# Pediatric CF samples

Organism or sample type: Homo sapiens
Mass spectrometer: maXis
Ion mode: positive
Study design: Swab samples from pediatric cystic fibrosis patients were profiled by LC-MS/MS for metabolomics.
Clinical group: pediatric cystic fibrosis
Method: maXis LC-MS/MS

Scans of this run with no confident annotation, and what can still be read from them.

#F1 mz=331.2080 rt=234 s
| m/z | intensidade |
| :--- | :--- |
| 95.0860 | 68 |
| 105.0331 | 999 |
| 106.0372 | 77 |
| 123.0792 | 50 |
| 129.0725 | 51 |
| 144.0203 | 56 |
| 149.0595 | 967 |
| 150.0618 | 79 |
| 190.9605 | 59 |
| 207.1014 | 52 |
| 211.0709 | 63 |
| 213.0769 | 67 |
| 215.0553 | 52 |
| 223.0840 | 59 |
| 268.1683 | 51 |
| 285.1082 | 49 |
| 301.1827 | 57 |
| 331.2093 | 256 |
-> By mass alone: 95.0860 C7H11+.

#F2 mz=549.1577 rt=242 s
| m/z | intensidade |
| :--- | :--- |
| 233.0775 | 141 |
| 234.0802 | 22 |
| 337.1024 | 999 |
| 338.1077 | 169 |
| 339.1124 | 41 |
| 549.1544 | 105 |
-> [M+Na]+ of C24H30O13; a weak lead is COc1cc(C(=O)OCC2OC(Oc3cc(OC)c(OC)c(OC)c3)C(O)C(O)C2O)cc(OC)c1O or something close to it. This ion alone may not settle the call. (p = 0.51).
Assigned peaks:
549.1544 C24H30NaO13+ precursor
337.1024 C18H18NaO5+
233.0775 C11H14NaO4+

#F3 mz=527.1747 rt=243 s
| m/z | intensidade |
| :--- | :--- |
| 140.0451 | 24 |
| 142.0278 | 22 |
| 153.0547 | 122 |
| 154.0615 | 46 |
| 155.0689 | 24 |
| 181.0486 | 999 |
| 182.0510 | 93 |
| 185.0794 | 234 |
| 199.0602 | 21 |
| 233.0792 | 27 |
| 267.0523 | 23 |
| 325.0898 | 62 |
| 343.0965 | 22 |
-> [M+H]+ of C24H30O13; a weak lead is COc1cc(C(=O)OCC2OC(Oc3cc(OC)c(OC)c(OC)c3)C(O)C(O)C2O)cc(OC)c1O or something close to it. Likely class: Tannins. (p = 0.53).
Assigned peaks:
325.0898 C15H17O8+
185.0794 C9H13O4+
181.0486 C9H9O4+
153.0547 C8H9O3+
Structure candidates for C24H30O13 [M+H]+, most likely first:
0.12 COc1cc(C(=O)OCC2OC(Oc3cc(OC)c(OC)c(OC)c3)C(O)C(O)C2O)cc(OC)c1O
0.04 COc1cc(OC)c(OC2OC(COC(=O)c3cc(OC)c(O)c(OC)c3)C(O)C(O)C2O)c(OC)c1 (in silico)
0.84 not listed

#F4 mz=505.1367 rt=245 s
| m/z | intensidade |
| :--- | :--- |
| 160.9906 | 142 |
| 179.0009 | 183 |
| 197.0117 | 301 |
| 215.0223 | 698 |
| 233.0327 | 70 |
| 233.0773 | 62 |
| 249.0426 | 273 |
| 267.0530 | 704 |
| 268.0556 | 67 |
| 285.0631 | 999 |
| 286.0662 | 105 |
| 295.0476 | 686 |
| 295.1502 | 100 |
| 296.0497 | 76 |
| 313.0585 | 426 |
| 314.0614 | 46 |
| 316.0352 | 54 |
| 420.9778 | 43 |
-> Ranked ion formulas (unconfirmed): C22H25N4O8S+, score 0.13.

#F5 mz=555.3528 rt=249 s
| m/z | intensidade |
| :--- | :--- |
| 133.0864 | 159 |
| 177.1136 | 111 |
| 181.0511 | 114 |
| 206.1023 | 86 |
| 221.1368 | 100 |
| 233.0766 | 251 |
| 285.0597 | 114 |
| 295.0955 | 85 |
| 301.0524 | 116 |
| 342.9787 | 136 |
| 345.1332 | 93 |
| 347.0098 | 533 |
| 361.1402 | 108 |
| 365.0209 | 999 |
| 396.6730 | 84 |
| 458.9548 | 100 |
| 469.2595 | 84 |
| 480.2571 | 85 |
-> Tentative composition C30H51O9+. A better scan would help confirm this. Some main peaks are unassigned, so the spectrum may be mixed.

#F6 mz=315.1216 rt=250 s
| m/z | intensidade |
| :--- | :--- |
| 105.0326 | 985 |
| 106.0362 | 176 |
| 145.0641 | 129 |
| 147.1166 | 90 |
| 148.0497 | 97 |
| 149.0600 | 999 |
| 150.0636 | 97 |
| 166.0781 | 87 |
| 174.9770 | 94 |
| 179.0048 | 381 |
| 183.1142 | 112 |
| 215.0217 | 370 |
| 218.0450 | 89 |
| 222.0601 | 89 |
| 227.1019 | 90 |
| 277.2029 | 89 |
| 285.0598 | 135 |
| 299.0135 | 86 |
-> Tentatively Diethylene glycol dibenzoate, O=C(OCCOCCOC(=O)c1ccccc1)c1ccccc1 (C18H18O5, [M+H]+). (p = 0.63).
Assigned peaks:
149.0600 C9H9O2+
147.1166 C11H15+
145.0641 C10H9O+
105.0326 C7H5O+
Structure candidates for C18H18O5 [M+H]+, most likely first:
0.63 Diethylene glycol dibenzoate, O=C(OCCOCCOC(=O)c1ccccc1)c1ccccc1
0.04 phenyl-[3-(3,4,5-trimethoxyphenyl)oxiran-2-yl]methanone, COc1cc(C2OC2C(=O)c2ccccc2)cc(OC)c1OC
0.33 not listed

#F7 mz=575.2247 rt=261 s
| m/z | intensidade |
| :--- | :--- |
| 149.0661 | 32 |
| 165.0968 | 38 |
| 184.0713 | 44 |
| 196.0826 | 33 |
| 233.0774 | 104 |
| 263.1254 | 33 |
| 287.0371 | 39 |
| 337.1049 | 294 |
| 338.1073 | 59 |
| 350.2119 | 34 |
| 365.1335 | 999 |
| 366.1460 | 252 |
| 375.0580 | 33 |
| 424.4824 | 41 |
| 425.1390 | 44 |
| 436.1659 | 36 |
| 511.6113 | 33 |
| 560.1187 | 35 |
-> Tentative composition C31H36NaO9+. A better scan would help confirm this. (p = 0.73).
Assigned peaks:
366.1460 C22H22O5+•
365.1335 C20H22NaO5+
233.0774 C11H14NaO4+

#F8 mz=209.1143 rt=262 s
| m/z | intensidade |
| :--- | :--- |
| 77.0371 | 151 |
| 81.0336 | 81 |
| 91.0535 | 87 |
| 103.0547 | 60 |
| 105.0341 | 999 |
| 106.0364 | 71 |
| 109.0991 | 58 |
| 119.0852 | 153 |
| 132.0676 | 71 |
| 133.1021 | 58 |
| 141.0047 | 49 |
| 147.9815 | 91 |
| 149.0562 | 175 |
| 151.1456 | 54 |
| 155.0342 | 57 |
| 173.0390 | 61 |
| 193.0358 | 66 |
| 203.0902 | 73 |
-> Tentative composition C10H18NaO3+. A better scan would help confirm this.

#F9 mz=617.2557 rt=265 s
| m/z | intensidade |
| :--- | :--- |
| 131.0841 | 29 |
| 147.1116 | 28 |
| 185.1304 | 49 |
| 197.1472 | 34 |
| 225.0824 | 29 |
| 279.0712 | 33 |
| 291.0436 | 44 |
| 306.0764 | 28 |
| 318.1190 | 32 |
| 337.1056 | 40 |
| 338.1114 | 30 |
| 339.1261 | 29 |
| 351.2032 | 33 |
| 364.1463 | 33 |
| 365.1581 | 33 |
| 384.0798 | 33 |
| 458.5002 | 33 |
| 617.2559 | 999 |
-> Tentative composition C30H42NaO12+. A better scan would help confirm this.

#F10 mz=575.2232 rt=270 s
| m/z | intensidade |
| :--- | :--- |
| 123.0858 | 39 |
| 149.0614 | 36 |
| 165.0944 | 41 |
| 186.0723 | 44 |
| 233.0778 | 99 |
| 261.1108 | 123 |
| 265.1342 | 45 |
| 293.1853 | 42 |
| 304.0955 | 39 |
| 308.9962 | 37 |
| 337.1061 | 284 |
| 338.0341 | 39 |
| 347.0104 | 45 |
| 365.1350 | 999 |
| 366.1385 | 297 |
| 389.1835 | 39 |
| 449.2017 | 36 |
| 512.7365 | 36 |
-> C31H36NaO9+; most likely C31H36O9 as [M+Na]+. No structure assigned. A better scan would help confirm this. (p = 0.74).
Assigned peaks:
365.1350 C20H22NaO5+
337.1061 C20H17O5+
293.1853 C19H26NaO+
261.1108 C15H17O4+
233.0778 C11H14NaO4+

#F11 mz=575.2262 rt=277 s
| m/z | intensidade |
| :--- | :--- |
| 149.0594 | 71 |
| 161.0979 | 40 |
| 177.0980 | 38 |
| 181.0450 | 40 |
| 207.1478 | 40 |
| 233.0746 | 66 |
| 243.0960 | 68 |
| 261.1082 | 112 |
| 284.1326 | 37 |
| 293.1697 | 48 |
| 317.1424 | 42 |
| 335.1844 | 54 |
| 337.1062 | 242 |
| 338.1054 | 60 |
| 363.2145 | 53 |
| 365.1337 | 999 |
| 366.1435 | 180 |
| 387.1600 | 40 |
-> Tentative composition C31H36NaO9+. A better scan would help confirm this. (p = 0.63).
Assigned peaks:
365.1337 C20H22NaO5+
337.1062 C20H17O5+
335.1844 C19H27O5+
261.1082 C13H18NaO4+
149.0594 C9H9O2+

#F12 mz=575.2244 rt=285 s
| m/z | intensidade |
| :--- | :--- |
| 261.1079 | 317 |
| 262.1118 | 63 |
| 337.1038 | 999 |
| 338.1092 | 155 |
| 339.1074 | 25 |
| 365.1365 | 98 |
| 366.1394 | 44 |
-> Tentative composition C31H36NaO9+. (p = 0.60).
Assigned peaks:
337.1038 C18H18NaO5+
261.1079 C13H18NaO4+

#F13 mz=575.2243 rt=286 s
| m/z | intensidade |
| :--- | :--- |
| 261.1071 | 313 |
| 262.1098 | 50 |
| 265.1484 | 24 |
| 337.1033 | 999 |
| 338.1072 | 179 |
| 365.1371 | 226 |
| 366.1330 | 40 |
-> Tentative composition C31H36NaO9+. (p = 0.60).
Assigned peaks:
365.1371 C22H21O5+
337.1033 C18H18NaO5+

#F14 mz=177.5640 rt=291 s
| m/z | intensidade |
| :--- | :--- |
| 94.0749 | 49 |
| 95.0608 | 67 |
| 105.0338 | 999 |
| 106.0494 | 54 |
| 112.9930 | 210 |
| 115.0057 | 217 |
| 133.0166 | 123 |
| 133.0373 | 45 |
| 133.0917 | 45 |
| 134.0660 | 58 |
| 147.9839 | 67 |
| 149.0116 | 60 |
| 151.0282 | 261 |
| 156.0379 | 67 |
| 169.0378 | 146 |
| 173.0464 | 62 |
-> Unknown.

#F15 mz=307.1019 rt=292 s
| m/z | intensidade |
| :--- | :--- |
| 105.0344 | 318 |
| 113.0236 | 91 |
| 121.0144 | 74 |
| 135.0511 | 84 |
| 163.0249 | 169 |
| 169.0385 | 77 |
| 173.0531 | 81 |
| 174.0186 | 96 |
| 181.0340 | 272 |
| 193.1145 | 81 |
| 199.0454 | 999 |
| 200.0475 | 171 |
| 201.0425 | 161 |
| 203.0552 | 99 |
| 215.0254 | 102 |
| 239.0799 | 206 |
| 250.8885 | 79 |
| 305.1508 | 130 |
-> By mass alone: 113.0236 C5H5O3+.
